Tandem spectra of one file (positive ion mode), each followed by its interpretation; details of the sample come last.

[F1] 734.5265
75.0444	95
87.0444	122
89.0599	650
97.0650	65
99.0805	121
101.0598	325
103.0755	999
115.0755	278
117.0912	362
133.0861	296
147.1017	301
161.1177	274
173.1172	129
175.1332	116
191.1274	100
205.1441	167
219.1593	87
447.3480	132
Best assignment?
Ion formula probably C35H76NO14+. (p = 0.65). Observed at 8.3 min.
Peak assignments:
m/z 75.0444 C3H7O2+
m/z 87.0444 C4H7O2+
m/z 89.0599 C4H9O2+
m/z 97.0650 C6H9O+
m/z 99.0805 C6H11O+
m/z 101.0598 C5H9O2+
m/z 103.0755 C5H11O2+
m/z 115.0755 C6H11O2+
m/z 117.0912 C6H13O2+
m/z 133.0861 C6H13O3+
m/z 147.1017 C7H15O3+
m/z 161.1177 C8H17O3+
m/z 173.1172 C9H17O3+
m/z 175.1332 C9H19O3+
m/z 191.1274 C9H19O4+
m/z 205.1441 C10H21O4+
m/z 219.1593 C11H23O4+

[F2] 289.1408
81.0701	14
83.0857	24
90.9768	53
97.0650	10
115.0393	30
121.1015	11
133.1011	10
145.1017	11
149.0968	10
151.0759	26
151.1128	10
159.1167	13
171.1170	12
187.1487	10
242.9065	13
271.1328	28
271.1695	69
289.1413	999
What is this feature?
Ion C15H22NaO4+, likely [M+Na]+ of C15H22O4; structure open. A better scan would help confirm this. (p = 0.79). Observed at 8.3 min.
Peak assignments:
m/z 81.0701 C6H9+
m/z 83.0857 C6H11+
m/z 97.0650 C6H9O+ (C9H13NaO3 lost)
m/z 115.0393 C5H7O3+ (C10H15NaO lost)
m/z 121.1015 C9H13+ (C6H9NaO4 lost)
m/z 133.1011 C10H13+ (C5H9NaO4 lost)
m/z 145.1017 C11H13+ (C4H9NaO4 lost)
m/z 149.0968 C10H13O+ (C5H9NaO3 lost)
m/z 151.0759 C9H11O2+ (C6H11NaO2 lost)
m/z 151.1128 C10H15O+ (C5H7NaO3 lost)
m/z 159.1167 C12H15+ (C3H7NaO4 lost)
m/z 171.1170 C13H15+ (C2H7NaO4 lost)
m/z 187.1487 C14H19+ (CH3NaO4 lost)
m/z 289.1413 C15H22NaO4+ (precursor)

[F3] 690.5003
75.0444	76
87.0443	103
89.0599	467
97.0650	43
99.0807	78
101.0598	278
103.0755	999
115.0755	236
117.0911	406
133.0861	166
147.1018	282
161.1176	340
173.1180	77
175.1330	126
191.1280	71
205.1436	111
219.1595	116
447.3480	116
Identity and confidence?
Ion C33H72NO13+, likely [M+NH4]+ of C33H68O13; structure open. (p = 0.76). Observed at 8.4 min.
Peak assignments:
m/z 75.0444 C3H7O2+
m/z 87.0443 C4H7O2+
m/z 89.0599 C4H9O2+
m/z 97.0650 C6H9O+
m/z 99.0807 C6H11O+
m/z 101.0598 C5H9O2+
m/z 103.0755 C5H11O2+
m/z 115.0755 C6H11O2+
m/z 117.0911 C6H13O2+
m/z 133.0861 C6H13O3+
m/z 147.1018 C7H15O3+
m/z 161.1176 C8H17O3+
m/z 173.1180 C9H17O3+
m/z 175.1330 C9H19O3+
m/z 191.1280 C9H19O4+
m/z 205.1436 C10H21O4+
m/z 219.1595 C11H23O4+

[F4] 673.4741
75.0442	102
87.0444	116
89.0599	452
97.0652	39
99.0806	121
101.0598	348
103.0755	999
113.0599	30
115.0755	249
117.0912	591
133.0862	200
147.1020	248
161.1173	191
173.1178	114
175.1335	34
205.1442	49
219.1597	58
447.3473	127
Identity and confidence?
Ion formula probably C33H69O13+. (p = 0.61). Observed at 8.3 min.
Peak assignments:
m/z 75.0442 C3H7O2+
m/z 87.0444 C4H7O2+
m/z 89.0599 C4H9O2+
m/z 99.0806 C6H11O+
m/z 101.0598 C5H9O2+
m/z 103.0755 C5H11O2+
m/z 115.0755 C6H11O2+
m/z 117.0912 C6H13O2+
m/z 133.0862 C6H13O3+
m/z 147.1020 C7H15O3+
m/z 161.1173 C8H17O3+
m/z 173.1178 C9H17O3+
m/z 205.1442 C10H21O4+
m/z 219.1597 C11H23O4+

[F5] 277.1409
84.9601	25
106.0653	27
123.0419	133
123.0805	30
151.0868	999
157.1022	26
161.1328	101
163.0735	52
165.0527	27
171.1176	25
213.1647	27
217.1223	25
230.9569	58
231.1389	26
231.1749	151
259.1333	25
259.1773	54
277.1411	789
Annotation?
Ion formula probably C14H22NaO4+. A better scan would help confirm this. Observed at 8.3 min.

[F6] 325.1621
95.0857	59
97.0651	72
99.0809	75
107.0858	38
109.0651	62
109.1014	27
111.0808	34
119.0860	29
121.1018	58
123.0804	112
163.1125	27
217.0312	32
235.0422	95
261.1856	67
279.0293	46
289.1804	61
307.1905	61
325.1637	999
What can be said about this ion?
Ion C15H26NaO6+, likely [M+Na]+ of C15H26O6; structure open. (p = 0.75). Observed at 8.1 min.
Peak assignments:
m/z 95.0857 C7H11+
m/z 97.0651 C6H9O+
m/z 99.0809 C6H11O+
m/z 107.0858 C8H11+
m/z 109.0651 C7H9O+
m/z 109.1014 C8H13+
m/z 111.0808 C7H11O+
m/z 119.0860 C9H11+
m/z 121.1018 C9H13+
m/z 123.0804 C8H11O+
m/z 163.1125 C11H15O+ (C4H11NaO5 lost)
m/z 325.1637 C15H26NaO6+ (precursor)

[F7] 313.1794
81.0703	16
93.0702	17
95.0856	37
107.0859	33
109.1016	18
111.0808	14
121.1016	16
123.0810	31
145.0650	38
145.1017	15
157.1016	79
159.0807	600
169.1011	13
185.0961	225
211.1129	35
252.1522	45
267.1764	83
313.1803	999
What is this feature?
Ion C20H25O3+, likely [M+H]+ of C20H24O3; structure open. Likely class: Prenol lipids. (p = 0.80). Observed at 8.1 min.
Peak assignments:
m/z 95.0856 C7H11+
m/z 107.0859 C8H11+
m/z 123.0810 C8H11O+ (C12H14O2 lost)
m/z 145.0650 C10H9O+ (C10H16O2 lost)
m/z 157.1016 C12H13+ (C8H12O3 lost)
m/z 159.0807 C11H11O+ (C9H14O2 lost)
m/z 185.0961 C13H13O+ (C7H12O2 lost)
m/z 211.1129 C15H15O+ (C5H10O2 lost)
m/z 313.1803 C20H25O3+ (precursor)
Candidates, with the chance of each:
9% C=C(C)c1ccc2c(c1)C(=O)CC1C(C)(C(=O)O)CCCC21C as [M+H]+ (in silico)
8% 15-Hydroxy-7-oxodehydroabietic acid, CC(C)(O)c1ccc2c(c1)C(=O)CC1C(C)(C(=O)O)CCCC21C as [M+H-H2O]+
83% none of these

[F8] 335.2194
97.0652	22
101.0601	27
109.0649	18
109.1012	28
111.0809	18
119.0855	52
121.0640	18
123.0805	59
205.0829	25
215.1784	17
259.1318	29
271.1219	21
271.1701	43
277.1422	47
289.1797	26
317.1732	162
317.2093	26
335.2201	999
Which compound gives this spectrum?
Ion formula probably C18H32NaO4+. (p = 0.58). Observed at 8.2 min.
Peak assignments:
m/z 97.0652 C6H9O+
m/z 101.0601 C5H9O2+
m/z 109.0649 C7H9O+
m/z 109.1012 C8H13+
m/z 111.0809 C7H11O+
m/z 119.0855 C9H11+
m/z 121.0640 C8H9O+
m/z 123.0805 C8H11O+
m/z 205.0829 C10H14NaO3+ (C8H18O lost)
m/z 277.1422 C14H22NaO4+ (C4H10 lost)
m/z 317.2093 C18H30NaO3+ (H2O lost)
m/z 335.2201 C18H32NaO4+ (precursor)

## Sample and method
Species: Pseudo-nitzschia subpacifica
MS platform: Q-Exactive
Study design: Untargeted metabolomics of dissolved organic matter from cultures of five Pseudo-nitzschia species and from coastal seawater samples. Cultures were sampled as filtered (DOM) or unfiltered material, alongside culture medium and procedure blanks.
Material: culture dissolved organic matter
Extract: filtered (DOM)
Project: Pseudonitzschia Metabolomes
Repository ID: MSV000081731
